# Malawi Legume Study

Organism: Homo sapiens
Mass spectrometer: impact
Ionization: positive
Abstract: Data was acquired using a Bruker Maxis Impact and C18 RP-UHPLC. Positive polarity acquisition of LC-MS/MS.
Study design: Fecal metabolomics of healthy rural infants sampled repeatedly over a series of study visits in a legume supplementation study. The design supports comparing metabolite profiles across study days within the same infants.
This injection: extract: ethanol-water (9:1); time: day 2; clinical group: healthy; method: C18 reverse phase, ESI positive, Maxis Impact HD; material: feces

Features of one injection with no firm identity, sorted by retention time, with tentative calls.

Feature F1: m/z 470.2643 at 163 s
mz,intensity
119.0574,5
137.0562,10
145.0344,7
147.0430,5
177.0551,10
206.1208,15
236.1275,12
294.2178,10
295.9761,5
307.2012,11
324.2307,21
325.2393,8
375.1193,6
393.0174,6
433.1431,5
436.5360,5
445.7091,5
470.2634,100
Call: Best ion formula, uncertain: C26H36N3O5+. A better scan would help confirm this.

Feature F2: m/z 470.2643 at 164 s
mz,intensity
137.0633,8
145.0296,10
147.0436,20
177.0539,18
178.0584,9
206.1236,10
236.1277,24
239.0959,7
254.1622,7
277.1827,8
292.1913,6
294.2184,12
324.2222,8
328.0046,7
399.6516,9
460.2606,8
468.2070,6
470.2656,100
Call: Best ion formula, uncertain: C26H36N3O5+. A better scan would help confirm this.

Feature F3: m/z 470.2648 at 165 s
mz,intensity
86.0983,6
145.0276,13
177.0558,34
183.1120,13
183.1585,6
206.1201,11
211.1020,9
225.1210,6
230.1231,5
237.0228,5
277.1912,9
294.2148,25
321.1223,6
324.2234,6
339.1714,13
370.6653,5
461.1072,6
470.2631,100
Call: Ion C26H36N3O5+, likely [M+H]+ of C26H35N3O5; structure open.

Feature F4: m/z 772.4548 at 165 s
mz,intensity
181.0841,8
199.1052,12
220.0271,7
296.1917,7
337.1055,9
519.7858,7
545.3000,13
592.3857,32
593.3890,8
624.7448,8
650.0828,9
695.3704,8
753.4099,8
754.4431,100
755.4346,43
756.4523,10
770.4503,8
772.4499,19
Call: Losses from the precursor: H2O to 754.4431.

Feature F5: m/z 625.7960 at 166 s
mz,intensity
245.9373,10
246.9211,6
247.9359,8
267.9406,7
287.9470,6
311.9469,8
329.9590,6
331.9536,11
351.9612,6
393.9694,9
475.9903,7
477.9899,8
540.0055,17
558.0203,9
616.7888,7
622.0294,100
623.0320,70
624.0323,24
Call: Likely inorganic or metal-containing ion. Estimated probability 0.80.

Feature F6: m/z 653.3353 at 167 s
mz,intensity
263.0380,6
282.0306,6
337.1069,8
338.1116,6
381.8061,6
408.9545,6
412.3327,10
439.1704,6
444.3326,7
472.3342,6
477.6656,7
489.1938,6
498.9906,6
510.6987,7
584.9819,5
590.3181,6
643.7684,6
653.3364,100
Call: Best ion formula, uncertain: C28H54NaO15+. This ion alone may not settle the call.

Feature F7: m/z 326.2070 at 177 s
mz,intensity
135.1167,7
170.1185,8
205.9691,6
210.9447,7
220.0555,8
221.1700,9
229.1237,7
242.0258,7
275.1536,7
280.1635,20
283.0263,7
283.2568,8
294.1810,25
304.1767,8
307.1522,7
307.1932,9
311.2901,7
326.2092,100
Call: Losses from the precursor: CH4O to 294.1810. By mass alone: 135.1167 C10H15+.

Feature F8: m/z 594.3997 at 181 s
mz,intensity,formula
201.1706,4,
256.2157,3,
343.1663,10,
344.1744,4,
448.7693,4,
492.2316,3,
494.9154,4,
503.1295,3,
513.6733,4,
575.3856,4,
575.8377,4,
576.3022,5,
576.3910,100,C33H54NO7+ (H2O lost)
577.3941,45,
578.4047,8,
591.3172,6,
592.3173,10,
594.3977,8,C33H56NO8+ precursor
Call: Ion C33H56NO8+, likely [M+H]+ of C33H55NO8; structure open. Estimated probability 0.77.

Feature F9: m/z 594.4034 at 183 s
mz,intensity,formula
116.9287,10,
124.1086,10,
250.1052,8,
285.1239,15,
343.1672,26,
359.9524,8,
360.9332,8,
398.9857,8,
434.1788,7,
441.6551,12,
515.8270,8,
576.3901,100,C33H54NO7+ (H2O lost)
577.3475,14,
577.3960,38,
578.3890,9,
591.1277,8,
591.3107,22,
594.4020,13,C33H56NO8+ precursor
Call: Best ion formula, uncertain: C33H56NO8+. A better scan would help confirm this. Estimated probability 0.82.

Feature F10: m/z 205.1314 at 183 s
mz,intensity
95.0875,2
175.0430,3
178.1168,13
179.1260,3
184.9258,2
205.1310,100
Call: Ion formula C10H18N2NaO+; adduct and structure open. A better scan would help confirm this.

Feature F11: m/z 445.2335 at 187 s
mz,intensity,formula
89.0607,5,
100.0820,4,
137.0594,35,C8H9O2+
138.0625,5,
151.0735,5,
174.0905,4,C11H12NO+
179.0705,8,C10H11O3+
220.9884,3,
249.1590,5,C14H21N2O2+
250.1442,48,C14H20NO3+
251.1462,4,
267.1698,50,C14H23N2O3+
268.1683,14,C18H22NO+
423.1917,5,
428.2165,4,
428.2527,4,
443.3353,4,
445.2316,100,C24H33N2O6+ precursor
Call: [M+H]+ of C24H32N2O6; a weak lead is JBIR-94, COc1cc(CCC(=O)NCCCCNC(=O)CCc2ccc(O)c(OC)c2)ccc1O or something close to it. Estimated probability 0.50.
Ranked candidates for C24H32N2O6 [M+H]+: JBIR-94, COc1cc(CCC(=O)NCCCCNC(=O)CCc2ccc(O)c(OC)c2)ccc1O (0.40); not listed (0.60)

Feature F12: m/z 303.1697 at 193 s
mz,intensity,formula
96.0764,6,
104.0317,9,
122.0588,6,
124.0718,12,
138.0855,5,
180.1024,100,C10H14NO2+
209.0836,7,
211.9732,7,
219.9842,7,
221.0620,6,
227.1329,10,
235.9701,6,
254.0642,8,
259.1118,7,
261.1056,6,
267.0718,7,
287.0480,8,
301.1172,6,
Call: Best ion formula, uncertain: C17H23N2O3+. Estimated probability 0.55.

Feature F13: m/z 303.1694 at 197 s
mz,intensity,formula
120.0819,4,
124.0749,19,C7H10NO+
138.0897,10,
180.1018,100,C10H14NO2+
181.1051,8,
184.9599,4,
224.0981,5,
230.9316,5,
233.0032,5,
241.1407,6,
253.1363,5,
261.1113,5,
272.0939,4,
280.0433,6,
295.1537,6,
301.1707,4,
301.1953,5,
303.1722,10,C17H23N2O3+ precursor
Call: Ion C17H23N2O3+, likely [M+H]+ of C17H22N2O3; structure open. A better scan would help confirm this. Estimated probability 0.85.

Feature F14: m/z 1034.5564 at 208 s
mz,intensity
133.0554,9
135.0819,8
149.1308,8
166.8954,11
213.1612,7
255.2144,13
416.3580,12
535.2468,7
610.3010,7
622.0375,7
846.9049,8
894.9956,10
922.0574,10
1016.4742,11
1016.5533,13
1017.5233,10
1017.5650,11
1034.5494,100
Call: Ion formula C50H84NO21+; adduct and structure open. A better scan would help confirm this.

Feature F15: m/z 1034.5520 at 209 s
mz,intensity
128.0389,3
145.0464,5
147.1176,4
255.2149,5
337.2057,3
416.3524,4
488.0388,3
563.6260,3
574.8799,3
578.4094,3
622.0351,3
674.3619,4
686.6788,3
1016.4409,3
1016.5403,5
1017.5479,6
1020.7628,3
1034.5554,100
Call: [M+H]+ of C50H83NO21; a weak lead is Tomatine, CC1CCC2(NC1)OC1CC3C4CCC5CC(OC6OC(CO)C(OC7OC(CO)C(O)C(OC8OCC(O)C(O)C8O)C7OC7OC(CO)C(O)C(O)C7O)C(O)C6O)CCC5(C)C4CCC3(C)C1C2C or something close to it.

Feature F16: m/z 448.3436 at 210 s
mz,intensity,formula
164.1086,12,
174.1467,10,
245.1546,10,C16H21O2+
249.1382,10,
273.0807,10,
273.2223,30,C19H29O+
299.1406,12,
337.1420,9,
351.8626,10,
377.2952,9,
412.0234,16,
425.1471,11,
428.3126,22,
430.3295,100,C27H44NO3+ (H2O lost)
431.3314,32,
444.7150,10,
446.3083,10,
448.3397,69,C27H46NO4+ precursor
Call: Best ion formula, uncertain: C27H46NO4+. Estimated probability 0.54.

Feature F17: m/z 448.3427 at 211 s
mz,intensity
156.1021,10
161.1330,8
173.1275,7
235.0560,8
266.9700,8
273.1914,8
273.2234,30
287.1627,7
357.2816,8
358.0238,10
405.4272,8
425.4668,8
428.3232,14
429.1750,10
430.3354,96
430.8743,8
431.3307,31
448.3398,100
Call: Best ion formula, uncertain: C27H46NO4+.

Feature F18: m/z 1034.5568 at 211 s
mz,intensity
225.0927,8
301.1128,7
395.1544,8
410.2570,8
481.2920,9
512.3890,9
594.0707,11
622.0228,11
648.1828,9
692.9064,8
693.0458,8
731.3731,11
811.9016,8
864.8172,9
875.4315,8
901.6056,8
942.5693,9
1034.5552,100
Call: Ion formula C50H84NO21+; adduct and structure open. A better scan would help confirm this.

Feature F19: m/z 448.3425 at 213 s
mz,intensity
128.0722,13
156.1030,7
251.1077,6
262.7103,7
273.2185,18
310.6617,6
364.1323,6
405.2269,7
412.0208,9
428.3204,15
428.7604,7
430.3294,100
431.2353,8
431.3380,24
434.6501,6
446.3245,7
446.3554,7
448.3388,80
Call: Formula candidates: C27H46NO4+ (27% of fragment height). If right, neutral C27H45NO4, [M+H]+.

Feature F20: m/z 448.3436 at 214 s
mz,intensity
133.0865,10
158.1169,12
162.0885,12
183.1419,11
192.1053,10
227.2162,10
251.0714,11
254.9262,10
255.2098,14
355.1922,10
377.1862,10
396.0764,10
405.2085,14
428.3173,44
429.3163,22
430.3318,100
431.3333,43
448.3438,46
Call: Ion formula C27H46NO4+; adduct and structure open. A better scan would help confirm this.

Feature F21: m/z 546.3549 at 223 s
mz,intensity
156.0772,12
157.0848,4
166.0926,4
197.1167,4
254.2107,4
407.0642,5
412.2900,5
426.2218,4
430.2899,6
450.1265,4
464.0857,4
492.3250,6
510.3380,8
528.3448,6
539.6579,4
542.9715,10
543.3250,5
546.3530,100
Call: Ion formula C30H48N3O6+; adduct and structure open. A better scan would help confirm this.

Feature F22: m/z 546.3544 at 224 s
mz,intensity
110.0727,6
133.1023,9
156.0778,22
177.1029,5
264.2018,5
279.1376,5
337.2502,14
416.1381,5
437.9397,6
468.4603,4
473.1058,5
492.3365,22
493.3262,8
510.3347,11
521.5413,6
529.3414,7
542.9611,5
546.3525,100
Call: Ion formula C30H48N3O6+; adduct and structure open. A better scan would help confirm this.

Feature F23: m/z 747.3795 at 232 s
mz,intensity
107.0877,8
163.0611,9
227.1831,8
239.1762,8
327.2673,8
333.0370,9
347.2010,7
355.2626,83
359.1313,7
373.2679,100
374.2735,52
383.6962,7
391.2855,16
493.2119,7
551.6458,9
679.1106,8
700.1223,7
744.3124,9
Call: Best ion formula, uncertain: C36H59O16+. A better scan would help confirm this. Much of the strong signal is not assigned to this ion.

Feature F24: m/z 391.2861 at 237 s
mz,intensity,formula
81.0705,7,C6H9+
160.1231,7,
185.1329,8,C14H17+
187.1444,9,
199.1456,8,
207.1355,8,
211.1524,9,
239.1766,7,
245.1459,7,
247.1699,8,C16H23O2+
337.2546,9,
354.2416,8,
355.2641,100,C24H35O2+ (2 H2O lost)
356.2690,27,
357.2782,10,
371.2605,16,
373.2711,41,
389.2732,16,
Call: Ion formula C24H39O4+; adduct and structure open. Likely class: Steroids and steroid derivatives. A better scan would help confirm this. Estimated probability 0.96.
Ranked candidates for C24H38O4 [M+H]+: 3a,7k-chenodeoxy-cholic-acid, CC(CCC(=O)O)C1CCC2C3C(=O)CC4CC(O)CCC4(C)C3CCC12C (0.09); CC(CCC(=O)O)C1CCC2C3CC(=O)C4CC(O)CCC4(C)C3CCC12C (0.06); 3beta-Hydroxy-11-oxo-5beta-cholan-24-oic Acid, CC(CCC(=O)O)C1CCC2C3CCC4CC(O)CCC4(C)C3C(=O)CC12C (0.03); not listed (0.82)

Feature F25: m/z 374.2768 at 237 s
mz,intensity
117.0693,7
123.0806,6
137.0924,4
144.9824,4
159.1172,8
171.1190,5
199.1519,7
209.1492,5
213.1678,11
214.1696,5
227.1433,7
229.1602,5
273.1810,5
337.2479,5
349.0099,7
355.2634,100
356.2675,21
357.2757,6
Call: By mass alone: 159.1172 C12H15+, 123.0806 C8H11O+, 117.0693 C9H9+.
